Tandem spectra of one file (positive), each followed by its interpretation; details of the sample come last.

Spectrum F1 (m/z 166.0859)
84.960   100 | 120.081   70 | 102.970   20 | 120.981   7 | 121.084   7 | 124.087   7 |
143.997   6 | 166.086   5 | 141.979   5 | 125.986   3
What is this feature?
Ion formula C9H12NO2+; adduct and structure open. A better scan would help confirm this. Much of the strong signal is not assigned to this ion. RT 55 s.

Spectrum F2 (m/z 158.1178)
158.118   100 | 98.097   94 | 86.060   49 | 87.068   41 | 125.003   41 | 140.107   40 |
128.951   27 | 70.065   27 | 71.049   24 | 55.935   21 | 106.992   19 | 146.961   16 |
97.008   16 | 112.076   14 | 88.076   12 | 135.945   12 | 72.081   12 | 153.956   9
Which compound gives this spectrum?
C8H16NO2+; most likely C8H15NO2 as [M+H]+. No structure assigned. RT 51 s.
Peak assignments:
  70.065: C4H8N+
  71.049: C4H7O+
  72.081: C4H10N+
  86.060: C4H8NO+
  88.076: C4H10NO+
  98.097: C6H12N+
  112.076: C6H10NO+
  140.107: C8H14NO+
  158.118: C8H16NO2+ (precursor)

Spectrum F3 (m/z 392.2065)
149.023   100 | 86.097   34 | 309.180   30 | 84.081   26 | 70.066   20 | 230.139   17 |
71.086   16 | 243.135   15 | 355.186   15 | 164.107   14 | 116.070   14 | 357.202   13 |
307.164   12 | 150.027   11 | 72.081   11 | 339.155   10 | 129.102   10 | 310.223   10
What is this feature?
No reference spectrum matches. Formula: undetermined. Fragments with one fitting formula: 116.070 C5H10NO2+, 86.097 C5H12N+, 84.081 C5H10N+, 72.081 C4H10N+, 71.086 C5H11+, 70.066 C4H8N+. Possible markers: 86.097 (leucine or isoleucine immonium), 84.081 (lysine or pipecolate immonium), 70.066 (proline immonium). RT 53 s.

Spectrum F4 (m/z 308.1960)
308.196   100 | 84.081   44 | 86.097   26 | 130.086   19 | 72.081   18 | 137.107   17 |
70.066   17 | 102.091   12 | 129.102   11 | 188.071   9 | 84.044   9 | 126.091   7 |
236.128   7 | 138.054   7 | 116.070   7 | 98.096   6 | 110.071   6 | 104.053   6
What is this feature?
Best ion formula, uncertain: C16H26N3O3+. A better scan would help confirm this. RT 48 s.
Peak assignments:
  70.066: C4H8N+
  72.081: C4H10N+
  84.044: C4H6NO+
  84.081: C5H10N+
  86.097: C5H12N+
  98.096: C6H12N+
  102.091: C5H12NO+
  110.071: C5H8N3+
  116.070: C5H10NO2+
  126.091: C7H12NO+
  129.102: C6H13N2O+
  130.086: C6H12NO2+
  137.107: C8H13N2+
  138.054: C7H8NO2+
  236.128: C13H18NO3+
  308.196: C16H26N3O3+ (precursor)

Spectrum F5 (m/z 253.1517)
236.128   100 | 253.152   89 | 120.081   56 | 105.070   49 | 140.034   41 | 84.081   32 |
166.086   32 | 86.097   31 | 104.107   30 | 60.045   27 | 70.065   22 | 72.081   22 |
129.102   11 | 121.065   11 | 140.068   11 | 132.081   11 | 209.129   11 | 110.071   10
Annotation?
Best ion formula, uncertain: C11H22N2NaO3+. RT 58 s.
Peak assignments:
  60.045: C2H6NO+
  70.065: C4H8N+
  72.081: C4H10N+
  84.081: C5H10N+
  86.097: C5H12N+
  104.107: C5H14NO+
  105.070: C8H9+
  120.081: C8H10N+
  121.065: C8H9O+
  129.102: C6H13N2O+
  132.081: C9H10N+
  140.068: C5H11NNaO2+
  166.086: C9H12NO2+
  253.152: C11H22N2NaO3+ (precursor)

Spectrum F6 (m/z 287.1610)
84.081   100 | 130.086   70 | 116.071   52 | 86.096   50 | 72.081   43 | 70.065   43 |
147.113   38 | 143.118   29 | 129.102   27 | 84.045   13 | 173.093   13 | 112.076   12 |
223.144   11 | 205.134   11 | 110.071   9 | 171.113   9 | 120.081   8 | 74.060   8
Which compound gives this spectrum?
C13H23N2O5+; most likely C13H22N2O5 as [M+H]+. No structure assigned. Class: Carboxylic acids and derivatives. RT 55 s.
Peak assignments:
  70.065: C4H8N+
  72.081: C4H10N+
  74.060: C3H8NO+
  84.045: C4H6NO+
  84.081: C5H10N+
  86.096: C5H12N+
  112.076: C6H10NO+
  116.071: C5H10NO2+
  120.081: C8H10N+
  129.102: C6H13N2O+
  130.086: C6H12NO2+
  143.118: C7H15N2O+
  147.113: C6H15N2O2+
  171.113: C8H15N2O2+
  173.093: C7H13N2O3+
  205.134: C12H17N2O+
  223.144: C12H19N2O2+

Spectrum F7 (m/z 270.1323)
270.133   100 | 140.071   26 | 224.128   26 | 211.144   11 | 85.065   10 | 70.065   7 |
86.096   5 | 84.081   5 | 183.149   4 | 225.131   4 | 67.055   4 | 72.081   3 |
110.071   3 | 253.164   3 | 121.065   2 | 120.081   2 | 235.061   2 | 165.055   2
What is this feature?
Best ion formula, uncertain: C11H21NNaO5+. This ion alone may not settle the call. RT 57 s.
Peak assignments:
  67.055: C5H7+
  70.065: C4H8N+
  72.081: C4H10N+
  84.081: C5H10N+
  85.065: C5H9O+
  86.096: C5H12N+
  120.081: C8H10N+
  121.065: C8H9O+
  140.071: C7H10NO2+
  165.055: C9H9O3+
  270.133: C11H21NNaO5+ (precursor)

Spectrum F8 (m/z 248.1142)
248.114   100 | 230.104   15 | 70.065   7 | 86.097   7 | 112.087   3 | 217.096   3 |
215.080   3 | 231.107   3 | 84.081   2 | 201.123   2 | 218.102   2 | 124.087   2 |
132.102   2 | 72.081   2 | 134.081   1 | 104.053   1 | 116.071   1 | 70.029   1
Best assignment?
Best ion formula, uncertain: C10H18NO6+. A better scan would help confirm this. RT 54 s.
Candidates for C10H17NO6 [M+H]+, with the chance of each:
  O=C(O)C1CCCN1C1OCC(O)C(O)C1O, p=6%
  O=C(O)C1CCCN1C1OC(CO)C(O)C1O (in silico), p=4%
  O=C(OC1C(CO)OC(O)C1O)C1CCCN1, p=3%
  something else, p=87%
Peak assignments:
  70.029: C3H4NO+
  70.065: C4H8N+
  72.081: C4H10N+
  84.081: C5H10N+
  86.097: C5H12N+
  116.071: C5H10NO2+
  132.102: C6H14NO2+
  134.081: C5H12NO3+
  215.080: C9H13NO5+•
  218.102: C9H16NO5+
  230.104: C10H16NO5+
  248.114: C10H18NO6+ (precursor)

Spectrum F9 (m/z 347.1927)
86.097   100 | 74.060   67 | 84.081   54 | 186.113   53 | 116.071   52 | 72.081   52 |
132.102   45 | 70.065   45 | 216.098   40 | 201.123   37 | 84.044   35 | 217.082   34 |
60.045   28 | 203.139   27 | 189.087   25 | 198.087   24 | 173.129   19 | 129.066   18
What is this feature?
C14H27N4O6+; most likely C14H26N4O6 as [M+H]+. No structure assigned. RT 53 s.
Peak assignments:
  60.045: C2H6NO+
  70.065: C4H8N+
  72.081: C4H10N+
  74.060: C3H8NO+
  84.044: C4H6NO+
  84.081: C5H10N+
  86.097: C5H12N+
  116.071: C5H10NO2+
  129.066: C5H9N2O2+
  132.102: C6H14NO2+
  173.129: C8H17N2O2+
  186.113: C9H16NO3+
  189.087: C7H13N2O4+
  198.087: C8H12N3O3+
  201.123: C9H17N2O3+
  203.139: C9H19N2O3+
  216.098: C8H14N3O4+
  217.082: C8H13N2O5+

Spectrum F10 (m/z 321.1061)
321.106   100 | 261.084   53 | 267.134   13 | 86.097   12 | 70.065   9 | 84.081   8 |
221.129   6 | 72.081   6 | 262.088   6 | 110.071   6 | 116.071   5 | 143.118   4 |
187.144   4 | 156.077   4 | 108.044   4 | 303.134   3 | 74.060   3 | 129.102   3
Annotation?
Best ion formula, uncertain: C13H18N2NaO6+. This ion alone may not settle the call. RT 55 s.
Peak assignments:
  70.065: C4H8N+
  72.081: C4H10N+
  74.060: C3H8NO+
  84.081: C5H10N+
  86.097: C5H12N+
  108.044: C6H6NO+
  116.071: C5H10NO2+
  129.102: C6H13N2O+
  143.118: C7H15N2O+
  261.084: C11H14N2NaO4+
  321.106: C13H18N2NaO6+ (precursor)

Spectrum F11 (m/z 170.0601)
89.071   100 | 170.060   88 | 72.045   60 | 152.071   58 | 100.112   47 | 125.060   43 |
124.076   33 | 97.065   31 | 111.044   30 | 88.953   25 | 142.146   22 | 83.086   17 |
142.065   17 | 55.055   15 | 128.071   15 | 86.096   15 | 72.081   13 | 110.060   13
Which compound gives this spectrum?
Best ion formula, uncertain: C11H8NO+. Possibly formed in the source. Much of the strong signal is not assigned to this ion. RT 57 s.

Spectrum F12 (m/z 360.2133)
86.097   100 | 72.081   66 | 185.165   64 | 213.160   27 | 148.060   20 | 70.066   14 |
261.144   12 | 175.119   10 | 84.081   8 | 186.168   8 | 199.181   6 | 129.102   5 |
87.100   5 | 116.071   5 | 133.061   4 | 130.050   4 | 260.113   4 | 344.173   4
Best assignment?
Tentatively Leu-Val-Glu, CC(C)CC(N)C(=O)NC(C(=O)NC(CCC(=O)O)C(=O)O)C(C)C or a related isomer (C16H29N3O6, [M+H]+). Class: Polypeptides. RT 51 s.
Candidates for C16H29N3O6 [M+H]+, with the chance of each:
  Leu-Val-Glu, CC(C)CC(N)C(=O)NC(C(=O)NC(CCC(=O)O)C(=O)O)C(C)C, p=8%
  Val-Leu-Glu, CC(C)CC(NC(=O)C(N)C(C)C)C(=O)NC(CCC(=O)O)C(=O)O, p=6%
  something else, p=86%
Peak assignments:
  70.066: C4H8N+
  72.081: C4H10N+
  84.081: C5H10N+
  86.097: C5H12N+
  116.071: C5H10NO2+
  129.102: C6H13N2O+
  130.050: C5H8NO3+
  133.061: C4H9N2O3+
  148.060: C5H10NO4+
  185.165: C10H21N2O+
  199.181: C11H23N2O+
  213.160: C11H21N2O2+
  261.144: C11H21N2O5+

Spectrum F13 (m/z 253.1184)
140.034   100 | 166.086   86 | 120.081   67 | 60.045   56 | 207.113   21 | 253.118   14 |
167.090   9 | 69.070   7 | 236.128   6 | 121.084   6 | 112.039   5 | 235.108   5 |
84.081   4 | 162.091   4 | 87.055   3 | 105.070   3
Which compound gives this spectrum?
Likely Ser-phe, NC(CO)C(=O)NC(Cc1ccccc1)C(=O)O or a close isomer (C12H16N2O4, [M+H]+). Class: Carboxylic acids and derivatives. RT 52 s.
Candidates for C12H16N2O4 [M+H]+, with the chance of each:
  Ser-phe, NC(CO)C(=O)NC(Cc1ccccc1)C(=O)O, p=47%
  something else, p=53%
Peak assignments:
  60.045: C2H6NO+
  69.070: C5H9+
  84.081: C5H10N+
  112.039: C5H6NO2+
  120.081: C8H10N+
  140.034: C6H6NO3+
  166.086: C9H12NO2+
  207.113: C11H15N2O2+
  235.108: C12H15N2O3+
  253.118: C12H17N2O4+ (precursor)

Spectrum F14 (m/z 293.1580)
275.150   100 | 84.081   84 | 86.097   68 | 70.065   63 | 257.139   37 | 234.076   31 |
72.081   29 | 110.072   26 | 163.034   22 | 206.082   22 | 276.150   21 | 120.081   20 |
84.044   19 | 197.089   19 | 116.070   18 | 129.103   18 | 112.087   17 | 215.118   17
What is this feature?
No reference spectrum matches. Formula: undetermined. Fragments with one fitting formula: 120.081 C8H10N+, 116.070 C5H10NO2+, 86.097 C5H12N+, 84.081 C5H10N+, 84.044 C4H6NO+, 72.081 C4H10N+, 70.065 C4H8N+. Possible markers: 120.081 (phenylalanine immonium), 86.097 (leucine or isoleucine immonium), 84.081 (lysine or pipecolate immonium). RT 49 s.

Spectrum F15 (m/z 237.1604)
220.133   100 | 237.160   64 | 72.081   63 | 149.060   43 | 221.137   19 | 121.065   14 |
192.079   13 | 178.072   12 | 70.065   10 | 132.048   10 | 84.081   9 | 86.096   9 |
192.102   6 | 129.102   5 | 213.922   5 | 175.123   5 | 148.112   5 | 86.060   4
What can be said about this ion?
Tentatively N-(4-aminobutyl)-3-(4-hydroxyphenyl)propanimidic acid, NCCCCNC(=O)CCc1ccc(O)cc1 (C13H20N2O2, [M+H]+). RT 50 s.
Candidates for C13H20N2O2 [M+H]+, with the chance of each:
  N-(4-aminobutyl)-3-(4-hydroxyphenyl)propanimidic acid, NCCCCNC(=O)CCc1ccc(O)cc1, p=59%
  N-(4-aminobutyl)-3-(2-hydroxyphenyl)propanamide, NCCCCNC(=O)CCc1ccccc1O, p=5%
  something else, p=36%
Peak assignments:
  70.065: C4H8N+
  72.081: C4H10N+
  84.081: C5H10N+
  86.060: C4H8NO+
  86.096: C5H12N+
  121.065: C8H9O+
  129.102: C6H13N2O+
  148.112: C10H14N+
  149.060: C9H9O2+
  175.123: C11H15N2+
  192.102: C11H14NO2+
  220.133: C13H18NO2+
  237.160: C13H21N2O2+ (precursor)

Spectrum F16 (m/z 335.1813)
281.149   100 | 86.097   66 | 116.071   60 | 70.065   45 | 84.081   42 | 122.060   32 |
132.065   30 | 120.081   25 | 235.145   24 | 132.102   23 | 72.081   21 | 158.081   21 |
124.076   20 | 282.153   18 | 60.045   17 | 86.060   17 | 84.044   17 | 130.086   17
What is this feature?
Best ion formula, uncertain: C14H27N2O7+. RT 51 s.
Peak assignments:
  60.045: C2H6NO+
  70.065: C4H8N+
  72.081: C4H10N+
  84.044: C4H6NO+
  84.081: C5H10N+
  86.060: C4H8NO+
  86.097: C5H12N+
  116.071: C5H10NO2+
  120.081: C8H10N+
  122.060: C7H8NO+
  124.076: C7H10NO+
  130.086: C6H12NO2+
  132.065: C5H10NO3+
  132.102: C6H14NO2+
  158.081: C7H12NO3+
  235.145: C13H19N2O2+
  281.149: C14H21N2O4+

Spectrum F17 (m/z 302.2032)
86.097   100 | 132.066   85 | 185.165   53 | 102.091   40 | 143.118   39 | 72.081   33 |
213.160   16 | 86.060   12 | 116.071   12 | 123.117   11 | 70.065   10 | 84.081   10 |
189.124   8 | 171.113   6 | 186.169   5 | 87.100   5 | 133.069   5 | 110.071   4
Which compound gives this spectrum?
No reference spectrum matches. Formula: undetermined. Fragments with one fitting formula: 86.097 C5H12N+, 86.060 C4H8NO+, 84.081 C5H10N+, 72.081 C4H10N+, 70.065 C4H8N+. Possible markers: 86.097 (leucine or isoleucine immonium). RT 50 s.

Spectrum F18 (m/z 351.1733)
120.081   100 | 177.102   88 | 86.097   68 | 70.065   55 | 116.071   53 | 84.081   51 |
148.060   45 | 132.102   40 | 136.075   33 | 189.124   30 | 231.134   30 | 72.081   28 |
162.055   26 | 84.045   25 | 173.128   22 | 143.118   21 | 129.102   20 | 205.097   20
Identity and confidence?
Best ion formula, uncertain: C14H27N2O8+. A better scan would help confirm this. RT 56 s.
Peak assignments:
  70.065: C4H8N+
  72.081: C4H10N+
  84.045: C4H6NO+
  84.081: C5H10N+
  86.097: C5H12N+
  116.071: C5H10NO2+
  120.081: C8H10N+
  129.102: C6H13N2O+
  132.102: C6H14NO2+
  136.075: C8H10NO+
  143.118: C7H15N2O+
  148.060: C5H10NO4+
  162.055: C9H8NO2+
  173.128: C8H17N2O2+
  177.102: C10H13N2O+
  189.124: C8H17N2O3+
  205.097: C11H13N2O2+
  231.134: C10H19N2O4+

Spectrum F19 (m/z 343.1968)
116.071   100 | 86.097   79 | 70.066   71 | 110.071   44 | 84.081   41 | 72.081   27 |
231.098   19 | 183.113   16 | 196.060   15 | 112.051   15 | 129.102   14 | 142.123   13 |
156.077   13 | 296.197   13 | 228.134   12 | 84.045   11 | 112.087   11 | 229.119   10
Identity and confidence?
Tentatively Leu-Asn-Pro, CC(C)CC(N)C(=O)NC(CC(N)=O)C(=O)N1CCCC1C(=O)O or a related isomer (C15H26N4O5, [M+H]+). RT 48 s.
Candidates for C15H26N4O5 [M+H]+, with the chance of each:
  Leu-Asn-Pro, CC(C)CC(N)C(=O)NC(CC(N)=O)C(=O)N1CCCC1C(=O)O, p=12%
  Ile-Asn-Pro, CCC(C)C(N)C(=O)NC(CC(N)=O)C(=O)N1CCCC1C(=O)O, p=6%
  something else, p=82%
Peak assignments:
  70.066: C4H8N+
  72.081: C4H10N+
  84.045: C4H6NO+
  84.081: C5H10N+
  86.097: C5H12N+
  110.071: C5H8N3+
  112.051: C4H6N3O+
  112.087: C5H10N3+
  116.071: C5H10NO2+
  129.102: C6H13N2O+
  142.123: C8H16NO+
  156.077: C6H10N3O2+
  183.113: C9H15N2O2+
  196.060: C9H10NO4+
  228.134: C10H18N3O3+
  229.119: C10H17N2O4+
  231.098: C9H15N2O5+

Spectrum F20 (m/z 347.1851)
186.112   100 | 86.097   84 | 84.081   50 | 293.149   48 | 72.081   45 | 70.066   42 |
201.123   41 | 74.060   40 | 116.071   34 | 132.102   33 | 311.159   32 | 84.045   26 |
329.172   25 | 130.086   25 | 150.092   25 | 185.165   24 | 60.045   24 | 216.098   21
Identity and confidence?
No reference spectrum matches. Formula: undetermined. Fragments with one fitting formula: 150.092 C9H12NO+, 116.071 C5H10NO2+, 86.097 C5H12N+, 84.081 C5H10N+, 84.045 C4H6NO+, 74.060 C3H8NO+, 72.081 C4H10N+, 70.066 C4H8N+, 60.045 C2H6NO+. Possible markers: 86.097 (leucine or isoleucine immonium), 84.081 (lysine or pipecolate immonium), 84.045 (glutamate or glutamine fragment). RT 50 s.

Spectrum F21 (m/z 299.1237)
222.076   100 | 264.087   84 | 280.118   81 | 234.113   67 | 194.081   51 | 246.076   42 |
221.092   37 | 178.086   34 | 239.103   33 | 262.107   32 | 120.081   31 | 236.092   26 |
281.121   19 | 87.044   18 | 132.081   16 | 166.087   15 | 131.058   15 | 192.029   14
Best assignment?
Ion formula C13H19N2O6+; adduct and structure open. A better scan would help confirm this. RT 49 s.
Peak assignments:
  87.044: C4H7O2+
  120.081: C8H10N+
  132.081: C9H10N+
  166.087: C9H12NO2+
  178.086: C10H12NO2+
  194.081: C10H12NO3+
  221.092: C11H13N2O3+
  222.076: C11H12NO4+
  236.092: C12H14NO4+
  239.103: C11H15N2O4+
  246.076: C13H12NO4+
  264.087: C13H14NO5+

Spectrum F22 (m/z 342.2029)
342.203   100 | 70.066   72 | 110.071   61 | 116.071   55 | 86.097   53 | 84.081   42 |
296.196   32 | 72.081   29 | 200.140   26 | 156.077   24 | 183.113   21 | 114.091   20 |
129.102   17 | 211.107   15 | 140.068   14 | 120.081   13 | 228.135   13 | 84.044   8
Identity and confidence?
C16H28N3O5+; most likely C16H27N3O5 as [M+H]+. No structure assigned. A better scan would help confirm this. RT 48 s.
Candidates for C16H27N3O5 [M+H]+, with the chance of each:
  CCC(C)C(NC(=O)C1CC(O)CN1C(=O)C1CCCN1)C(=O)O (in silico), p=6%
  CC(C)CC(NC(=O)C1CC(O)CN1C(=O)C1CCCN1)C(=O)O (in silico), p=4%
  something else, p=90%
Peak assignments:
  70.066: C4H8N+
  72.081: C4H10N+
  84.044: C4H6NO+
  84.081: C5H10N+
  86.097: C5H12N+
  110.071: C5H8N3+
  114.091: C6H12NO+
  116.071: C5H10NO2+
  120.081: C8H10N+
  129.102: C6H13N2O+
  156.077: C6H10N3O2+
  183.113: C9H15N2O2+
  200.140: C9H18N3O2+
  211.107: C10H15N2O3+
  228.135: C10H18N3O3+
  296.196: C15H26N3O3+
  342.203: C16H28N3O5+ (precursor)

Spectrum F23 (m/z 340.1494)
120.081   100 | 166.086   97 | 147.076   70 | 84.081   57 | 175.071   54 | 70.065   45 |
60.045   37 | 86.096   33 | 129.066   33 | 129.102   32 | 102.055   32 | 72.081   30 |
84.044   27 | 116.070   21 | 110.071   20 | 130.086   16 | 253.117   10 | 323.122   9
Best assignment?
Tentatively Ser-Ser-Phe, NC(CO)C(=O)NC(CO)C(=O)NC(Cc1ccccc1)C(=O)O or a related isomer (C15H21N3O6, [M+H]+). Class: Polypeptides. RT 59 s.
Candidates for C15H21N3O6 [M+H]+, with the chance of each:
  Ser-Ser-Phe, NC(CO)C(=O)NC(CO)C(=O)NC(Cc1ccccc1)C(=O)O, p=60%
  something else, p=40%
Peak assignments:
  60.045: C2H6NO+
  70.065: C4H8N+
  72.081: C4H10N+
  84.044: C4H6NO+
  84.081: C5H10N+
  86.096: C5H12N+
  102.055: C4H8NO2+
  110.071: C5H8N3+
  116.070: C5H10NO2+
  120.081: C8H10N+
  129.066: C5H9N2O2+
  129.102: C6H13N2O+
  130.086: C6H12NO2+
  147.076: C5H11N2O3+
  166.086: C9H12NO2+
  175.071: C6H11N2O4+
  253.117: C12H17N2O4+
  323.122: C15H19N2O6+

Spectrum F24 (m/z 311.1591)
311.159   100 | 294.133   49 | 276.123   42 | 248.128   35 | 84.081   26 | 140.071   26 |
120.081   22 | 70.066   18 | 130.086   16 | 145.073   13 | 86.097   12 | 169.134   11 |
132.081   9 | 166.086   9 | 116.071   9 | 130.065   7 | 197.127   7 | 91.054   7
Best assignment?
Best ion formula, uncertain: C15H23N2O5+. A better scan would help confirm this. RT 55 s.
Peak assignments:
  70.066: C4H8N+
  84.081: C5H10N+
  86.097: C5H12N+
  91.054: C7H7+
  116.071: C5H10NO2+
  120.081: C8H10N+
  130.065: C9H8N+
  130.086: C6H12NO2+
  132.081: C9H10N+
  140.071: C7H10NO2+
  166.086: C9H12NO2+
  169.134: C9H17N2O+
  197.127: C10H17N2O2+
  248.128: C14H18NO3+
  276.123: C15H18NO4+
  294.133: C15H20NO5+
  311.159: C15H23N2O5+ (precursor)

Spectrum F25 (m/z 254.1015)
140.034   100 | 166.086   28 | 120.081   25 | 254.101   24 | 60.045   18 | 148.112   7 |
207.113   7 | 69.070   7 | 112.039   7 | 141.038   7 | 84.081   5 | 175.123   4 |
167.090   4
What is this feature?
C12H16NO5+; most likely C12H15NO5 as [M+H]+. No structure assigned. RT 49 s.
Peak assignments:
  60.045: C2H6NO+
  69.070: C5H9+
  84.081: C5H10N+
  112.039: C5H6NO2+
  120.081: C8H10N+
  140.034: C6H6NO3+
  148.112: C10H14N+
  166.086: C9H12NO2+
  254.101: C12H16NO5+ (precursor)

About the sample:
Species: Mus musculus
Acquired on: Q Exactive
Preparation in this study: C18 reversed-phase UHPLC with Thermo Q Exactive, positive polarity LC-MS/MS.
Study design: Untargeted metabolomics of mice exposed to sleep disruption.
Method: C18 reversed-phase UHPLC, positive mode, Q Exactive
Treatment: sleep disruption (group not specified)
Strain: C57BL/6N
Study: ONR MouseStudy
Repository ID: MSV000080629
